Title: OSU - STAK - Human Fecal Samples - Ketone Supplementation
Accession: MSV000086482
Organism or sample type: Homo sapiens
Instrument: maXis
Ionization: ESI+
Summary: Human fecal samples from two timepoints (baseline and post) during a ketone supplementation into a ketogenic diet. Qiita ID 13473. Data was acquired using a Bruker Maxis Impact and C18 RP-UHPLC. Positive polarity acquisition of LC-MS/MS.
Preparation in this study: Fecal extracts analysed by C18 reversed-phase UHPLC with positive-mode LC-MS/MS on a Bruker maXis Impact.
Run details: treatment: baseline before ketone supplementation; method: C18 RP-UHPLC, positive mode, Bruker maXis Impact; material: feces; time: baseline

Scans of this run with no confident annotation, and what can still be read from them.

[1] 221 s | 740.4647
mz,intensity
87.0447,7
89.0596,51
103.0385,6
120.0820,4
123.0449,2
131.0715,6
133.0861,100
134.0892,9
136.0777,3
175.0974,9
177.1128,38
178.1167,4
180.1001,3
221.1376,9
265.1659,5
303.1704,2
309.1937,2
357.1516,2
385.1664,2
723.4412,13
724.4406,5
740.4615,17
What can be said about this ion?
[M+NH4]+ of C32H66O17; best candidate, uncertain: HO-PEG16-OH, OCCOCCOCCOCCOCCOCCOCCOCCOCCOCCOCCOCCOCCOCCOCCOCCO. Class: Organooxygen compounds. (p = 0.67).
Assigned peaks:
  87.0447 C4H7O2+
  89.0596 C4H9O2+
  103.0385 C4H7O3+
  133.0861 C6H13O3+
  175.0974 C8H15O4+
  177.1128 C8H17O4+
  221.1376 C10H21O5+
  265.1659 C12H25O6+
  740.4615 C32H70NO17+ (precursor)
Candidates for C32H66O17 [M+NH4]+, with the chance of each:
  0.67 HO-PEG16-OH, OCCOCCOCCOCCOCCOCCOCCOCCOCCOCCOCCOCCOCCOCCOCCOCCO
  0.33 none of these

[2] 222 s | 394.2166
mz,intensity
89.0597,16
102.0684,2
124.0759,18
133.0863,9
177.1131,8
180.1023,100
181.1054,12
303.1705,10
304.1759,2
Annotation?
Ranked ion formulas (unconfirmed): C20H32N3O3S+ 0.49. Fragments with one fitting formula: 133.0863 C6H13O3+, 124.0759 C7H10NO+, 89.0597 C4H9O2+.

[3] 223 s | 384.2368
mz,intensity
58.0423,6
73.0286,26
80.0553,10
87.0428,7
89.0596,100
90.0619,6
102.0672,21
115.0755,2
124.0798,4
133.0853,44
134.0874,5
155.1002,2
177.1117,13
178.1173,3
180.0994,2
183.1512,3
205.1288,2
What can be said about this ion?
Ranked ion formulas (unconfirmed): C20H34NO6+ 0.12. Fragments with one fitting formula: 89.0596 C4H9O2+, 73.0286 C3H5O2+.

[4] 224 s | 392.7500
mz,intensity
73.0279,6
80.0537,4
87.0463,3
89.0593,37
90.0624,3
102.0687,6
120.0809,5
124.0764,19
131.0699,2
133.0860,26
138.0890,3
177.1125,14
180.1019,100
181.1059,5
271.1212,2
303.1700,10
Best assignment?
Fragments with one fitting formula: 133.0860 C6H13O3+, 124.0764 C7H10NO+, 120.0809 C8H10N+, 89.0593 C4H9O2+, 73.0279 C3H5O2+.

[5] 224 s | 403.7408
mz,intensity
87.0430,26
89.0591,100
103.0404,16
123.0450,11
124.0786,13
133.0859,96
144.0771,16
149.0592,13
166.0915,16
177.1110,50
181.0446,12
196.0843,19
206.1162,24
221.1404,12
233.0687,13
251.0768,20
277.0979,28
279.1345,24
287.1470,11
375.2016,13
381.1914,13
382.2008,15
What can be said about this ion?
Fragments with one fitting formula: 133.0859 C6H13O3+, 89.0591 C4H9O2+.

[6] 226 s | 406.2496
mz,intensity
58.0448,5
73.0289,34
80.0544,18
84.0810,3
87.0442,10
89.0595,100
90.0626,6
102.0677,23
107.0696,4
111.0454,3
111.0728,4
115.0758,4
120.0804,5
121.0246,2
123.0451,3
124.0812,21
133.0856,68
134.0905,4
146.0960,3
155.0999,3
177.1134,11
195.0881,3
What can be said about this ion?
Fragments with one fitting formula: 120.0804 C8H10N+, 89.0595 C4H9O2+, 87.0442 C4H7O2+, 73.0289 C3H5O2+.

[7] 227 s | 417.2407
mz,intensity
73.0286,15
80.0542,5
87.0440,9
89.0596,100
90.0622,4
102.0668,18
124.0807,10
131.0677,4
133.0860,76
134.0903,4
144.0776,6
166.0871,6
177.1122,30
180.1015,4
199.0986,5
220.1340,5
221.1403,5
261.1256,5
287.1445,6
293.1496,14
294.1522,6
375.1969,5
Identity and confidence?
Likely magnesium adduct ion: MgC13H37N4O9+. (p = 0.59)

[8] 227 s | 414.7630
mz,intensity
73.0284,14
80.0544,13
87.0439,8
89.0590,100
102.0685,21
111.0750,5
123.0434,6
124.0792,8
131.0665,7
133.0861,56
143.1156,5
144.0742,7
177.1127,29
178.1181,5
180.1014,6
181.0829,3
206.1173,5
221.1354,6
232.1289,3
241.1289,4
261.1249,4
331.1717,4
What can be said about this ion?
Fragments with one fitting formula: 133.0861 C6H13O3+, 89.0590 C4H9O2+, 87.0439 C4H7O2+, 73.0284 C3H5O2+.

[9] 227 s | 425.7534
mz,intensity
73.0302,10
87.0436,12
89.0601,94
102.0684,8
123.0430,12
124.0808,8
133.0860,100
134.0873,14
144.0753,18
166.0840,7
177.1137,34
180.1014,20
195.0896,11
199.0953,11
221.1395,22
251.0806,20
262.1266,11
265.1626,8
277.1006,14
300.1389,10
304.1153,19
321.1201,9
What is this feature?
Fragments with one fitting formula: 133.0860 C6H13O3+, 89.0601 C4H9O2+, 87.0436 C4H7O2+.

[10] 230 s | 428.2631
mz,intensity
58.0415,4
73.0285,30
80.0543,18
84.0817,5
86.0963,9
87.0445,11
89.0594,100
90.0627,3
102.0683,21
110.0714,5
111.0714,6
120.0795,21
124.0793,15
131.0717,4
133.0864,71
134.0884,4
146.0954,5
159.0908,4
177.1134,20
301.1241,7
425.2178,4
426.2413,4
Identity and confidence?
Best ion formula, uncertain: C22H38NO7+. This spectrum alone may not be enough to confirm it. (p = 0.53).
Assigned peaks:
  73.0285 C3H5O2+
  87.0445 C4H7O2+
  89.0594 C4H9O2+
  133.0864 C6H13O3+

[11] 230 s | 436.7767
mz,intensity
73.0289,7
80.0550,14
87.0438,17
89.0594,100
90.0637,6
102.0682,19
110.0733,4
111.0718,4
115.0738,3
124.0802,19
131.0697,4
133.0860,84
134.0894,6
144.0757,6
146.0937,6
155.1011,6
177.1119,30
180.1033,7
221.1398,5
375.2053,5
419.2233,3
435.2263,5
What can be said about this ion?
Fragments with one fitting formula: 133.0860 C6H13O3+, 89.0594 C4H9O2+, 87.0438 C4H7O2+, 73.0289 C3H5O2+.

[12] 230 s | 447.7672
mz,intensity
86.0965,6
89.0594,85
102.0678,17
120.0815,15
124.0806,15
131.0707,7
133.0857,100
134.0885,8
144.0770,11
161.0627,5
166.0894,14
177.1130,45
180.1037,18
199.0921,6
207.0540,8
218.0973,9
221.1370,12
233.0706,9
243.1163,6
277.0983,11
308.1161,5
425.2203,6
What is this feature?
Fragments with one fitting formula: 131.0707 C6H11O3+, 120.0815 C8H10N+, 89.0594 C4H9O2+, 86.0965 C5H12N+.

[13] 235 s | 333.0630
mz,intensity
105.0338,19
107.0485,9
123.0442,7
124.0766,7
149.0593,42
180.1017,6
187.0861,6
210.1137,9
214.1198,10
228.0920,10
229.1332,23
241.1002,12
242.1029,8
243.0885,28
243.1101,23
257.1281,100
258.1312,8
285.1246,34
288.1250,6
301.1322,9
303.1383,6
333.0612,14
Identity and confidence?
Ion formula C12H14N4NaO4S+; adduct and structure open. This ion alone may not settle the call. Some main peaks are unassigned, so the spectrum may be mixed.

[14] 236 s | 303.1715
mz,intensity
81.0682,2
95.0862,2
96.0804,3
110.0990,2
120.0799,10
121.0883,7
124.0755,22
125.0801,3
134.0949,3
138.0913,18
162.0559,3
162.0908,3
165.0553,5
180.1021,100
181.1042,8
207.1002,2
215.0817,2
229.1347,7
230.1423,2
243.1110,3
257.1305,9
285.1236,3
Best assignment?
Best ion formula, uncertain: C17H23N2O3+. (p = 0.53).
Assigned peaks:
  120.0799 C8H10N+
  124.0755 C7H10NO+
  138.0913 C8H12NO+
  165.0553 C9H9O3+
  180.1021 C10H14NO2+
  229.1347 C14H17N2O+ loss of C3H6O2

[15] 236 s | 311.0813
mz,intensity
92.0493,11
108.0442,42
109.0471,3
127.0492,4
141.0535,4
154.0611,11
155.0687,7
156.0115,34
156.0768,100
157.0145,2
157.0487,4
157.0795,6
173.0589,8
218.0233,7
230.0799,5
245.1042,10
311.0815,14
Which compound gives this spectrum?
[M+H]+ of C12H14N4O4S, probably Sulfadimethoxine, COc1cc(NS(=O)(=O)c2ccc(N)cc2)nc(OC)n1. Class: Benzene and substituted derivatives. (p = 0.79).
Assigned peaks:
  92.0493 C6H6N+ (piece *c1ccc(N)cc1)
  108.0442 C6H6NO+
  154.0611 C6H8N3O2+ (piece *Nc1cc(OC)nc(OC)n1)
  156.0115 C6H6NO2S+ (piece *S(=O)(=O)c1ccc(N)cc1)
  156.0768 C6H10N3O2+ (piece *Nc1cc(OC)nc(OC)n1)
  218.0233 C6H8N3O4S+ (piece *S(=O)(=O)Nc1cc(OC)nc(OC)n1)
  245.1042 C12H13N4O2+ loss of H2O2S
  311.0815 C12H15N4O4S+ (precursor)
Candidates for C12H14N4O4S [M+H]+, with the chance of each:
  0.79 Sulfadimethoxine, COc1cc(NS(=O)(=O)c2ccc(N)cc2)nc(OC)n1
  0.09 sulphamoprine, COc1cc(OC)nc(NS(=O)(=O)c2ccc(N)cc2)n1
  0.05 Sulfadoxine, COc1ncnc(NS(=O)(=O)c2ccc(N)cc2)c1OC
  0.07 none of these

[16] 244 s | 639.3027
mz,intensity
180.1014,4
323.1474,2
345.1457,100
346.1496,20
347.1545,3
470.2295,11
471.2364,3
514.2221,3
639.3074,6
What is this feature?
C33H43N4O9+; most likely C33H42N4O9 as [M+H]+. No structure assigned. Class: Tetrapyrroles and derivatives. (p = 0.77).
Assigned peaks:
  345.1457 C18H21N2O5+
  470.2295 C25H32N3O6+
  639.3074 C33H43N4O9+ (precursor)

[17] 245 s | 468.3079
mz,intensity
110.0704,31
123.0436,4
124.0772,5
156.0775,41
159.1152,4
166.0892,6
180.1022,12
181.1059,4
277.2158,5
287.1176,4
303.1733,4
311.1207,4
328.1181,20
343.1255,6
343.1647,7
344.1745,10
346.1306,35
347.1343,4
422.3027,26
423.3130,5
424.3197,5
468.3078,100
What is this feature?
Best ion formula, uncertain: C24H42N3O6+. Class: Carboxylic acids and derivatives. (p = 0.68).
Assigned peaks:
  110.0704 C5H8N3+
  123.0436 C7H7O2+
  156.0775 C6H10N3O2+
  180.1022 C10H14NO2+
  277.2158 C18H29O2+
  422.3027 C23H40N3O4+ loss of CH2O2
  468.3078 C24H42N3O6+ (precursor)
Candidates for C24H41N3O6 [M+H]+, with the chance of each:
  0.12 CCCCCCCCC1OOC(CCCCCCCC(=O)NC(Cc2cnc[nH]2)C(=O)O)O1 (in silico)
  0.88 none of these

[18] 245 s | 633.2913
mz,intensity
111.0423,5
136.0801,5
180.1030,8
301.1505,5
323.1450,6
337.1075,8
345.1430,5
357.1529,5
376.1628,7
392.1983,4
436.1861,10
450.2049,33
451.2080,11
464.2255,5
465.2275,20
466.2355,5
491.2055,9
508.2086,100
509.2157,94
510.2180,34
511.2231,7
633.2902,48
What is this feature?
Best ion formula, uncertain: C34H41N4O8+. (p = 0.59).
Assigned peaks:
  301.1505 C12H21N4O5+
  323.1450 C12H23N2O8+
  345.1430 C18H21N2O5+
  436.1861 C24H26N3O5+
  491.2055 C29H31O7+
  508.2086 C27H30N3O7+
  633.2902 C34H41N4O8+ (precursor)

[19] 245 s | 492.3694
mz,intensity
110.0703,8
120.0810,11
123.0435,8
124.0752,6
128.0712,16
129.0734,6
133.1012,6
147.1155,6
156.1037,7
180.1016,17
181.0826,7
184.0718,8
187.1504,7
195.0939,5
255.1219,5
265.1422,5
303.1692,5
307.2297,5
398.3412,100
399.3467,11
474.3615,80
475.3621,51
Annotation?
Best ion formula, uncertain: C29H50NO5+. This scan alone may not settle the call. (p = 0.81).
Assigned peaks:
  120.0810 C8H10N+
  123.0435 C7H7O2+
  124.0752 C7H10NO+
  128.0712 C6H10NO2+
  133.1012 C10H13+
  180.1016 C10H14NO2+
  255.1219 C13H19O5+
  265.1422 C15H21O4+
  398.3412 C27H44NO+ loss of C2H6O4

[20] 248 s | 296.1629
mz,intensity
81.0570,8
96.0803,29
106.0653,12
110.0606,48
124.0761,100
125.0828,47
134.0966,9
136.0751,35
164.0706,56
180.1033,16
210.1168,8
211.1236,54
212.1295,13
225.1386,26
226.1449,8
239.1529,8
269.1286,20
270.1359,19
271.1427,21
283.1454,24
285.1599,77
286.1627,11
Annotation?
Fragments with one fitting formula: 134.0966 C9H12N+, 124.0761 C7H10NO+, 110.0606 C6H8NO+, 106.0653 C7H8N+, 96.0803 C6H10N+.

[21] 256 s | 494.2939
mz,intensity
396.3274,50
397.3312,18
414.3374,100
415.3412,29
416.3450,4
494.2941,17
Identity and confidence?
C27H44NO5S+; most likely C27H43NO5S as [M+H]+. No structure assigned. (p = 0.81).
Assigned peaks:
  396.3274 C27H42NO+ loss of H2O4S
  414.3374 C27H44NO2+ loss of SO3
  494.2941 C27H44NO5S+ (precursor)

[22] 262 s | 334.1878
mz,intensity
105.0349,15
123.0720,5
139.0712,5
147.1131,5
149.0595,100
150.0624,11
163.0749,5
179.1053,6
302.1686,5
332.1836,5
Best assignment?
No annotation.
